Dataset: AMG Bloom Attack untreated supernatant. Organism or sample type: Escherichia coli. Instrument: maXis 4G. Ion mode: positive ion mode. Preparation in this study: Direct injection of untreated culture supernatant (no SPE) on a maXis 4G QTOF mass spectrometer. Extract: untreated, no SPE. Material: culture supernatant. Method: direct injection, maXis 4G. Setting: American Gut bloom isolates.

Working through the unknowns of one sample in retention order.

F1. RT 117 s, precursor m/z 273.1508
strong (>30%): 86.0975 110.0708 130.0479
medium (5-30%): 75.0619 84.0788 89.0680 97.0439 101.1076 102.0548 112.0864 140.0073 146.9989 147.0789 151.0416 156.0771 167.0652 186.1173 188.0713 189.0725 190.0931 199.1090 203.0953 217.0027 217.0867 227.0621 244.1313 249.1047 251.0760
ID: Mass differences fit C4H8 to 217.0867.

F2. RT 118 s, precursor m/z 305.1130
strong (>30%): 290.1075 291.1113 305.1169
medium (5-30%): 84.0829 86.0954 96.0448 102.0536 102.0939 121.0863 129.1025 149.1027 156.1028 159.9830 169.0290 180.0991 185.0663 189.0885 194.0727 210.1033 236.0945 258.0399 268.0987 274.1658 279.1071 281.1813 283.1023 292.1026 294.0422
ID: Small ions: 156.1028 C8H14NO2+, 121.0863 C5H13O3+, 96.0448 C5H6NO+.

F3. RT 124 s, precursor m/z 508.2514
strong (>30%): 110.0710 [C5H8N3+] 508.2523 [precursor]
medium (5-30%): 86.0961 [C5H12N+] 136.0757 [C8H10NO+] 215.1416 [C13H17N3+•] 227.1139 391.2091 [C18H27N6O4+] 419.2061 [C19H27N6O5+ (C3H7NO2 lost)]
weak (<5%): 83.0607 84.0448 [C4H6NO+] 87.1002 93.0438 111.0730 129.1017 [C6H13N2O+] 138.0685 141.0665 156.0795 181.1040 209.1026 228.1201 268.1310 279.1371 292.1312 314.1736 420.2087 437.2110 490.2398 [C22H32N7O6+ (H2O lost)] 506.2508
ID: Ion formula probably C22H34N7O7+.

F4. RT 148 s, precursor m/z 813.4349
strong (>30%): 183.1498 [C10H19N2O+] 211.1448 [C11H19N2O2+] 217.1194 312.1935 528.3031 597.3245 813.4360 [precursor]
medium (5-30%): 159.0770 [C6H11N2O3+] 187.0719 199.1080 [C9H15N2O3+] 215.1394 [C10H19N2O3+] 216.1250 [C11H14N5+] 244.1298 268.1668 [C13H22N3O3+] 284.1252 286.1397 294.1830 318.1667 383.1917 496.2783 529.3073 598.3270 760.4197
weak (<5%): 180.1020 [C10H14NO2+] 184.1533 313.1942 440.2544 579.3146
ID: Ion C36H61N8O13+, likely [M+H]+ of C36H60N8O13; structure open.

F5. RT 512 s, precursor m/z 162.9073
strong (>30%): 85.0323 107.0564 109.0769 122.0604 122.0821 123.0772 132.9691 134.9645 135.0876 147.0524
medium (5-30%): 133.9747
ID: Unknown.

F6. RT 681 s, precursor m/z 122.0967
strong (>30%): 105.0697 [C8H9+ (NH3 lost)] 122.0973 [precursor]
medium (5-30%): 79.0525 106.0719
weak (<5%): 80.9463 83.0627 88.0060 89.0089 112.0441
ID: Composition C8H12N+; not identified further. Likely class: Benzene and substituted derivatives. This scan alone may not settle the call.

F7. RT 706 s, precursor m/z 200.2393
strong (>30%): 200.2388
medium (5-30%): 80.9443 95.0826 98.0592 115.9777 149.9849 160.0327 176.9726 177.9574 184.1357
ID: Ion formula probably C13H30N+. This scan alone may not settle the call.
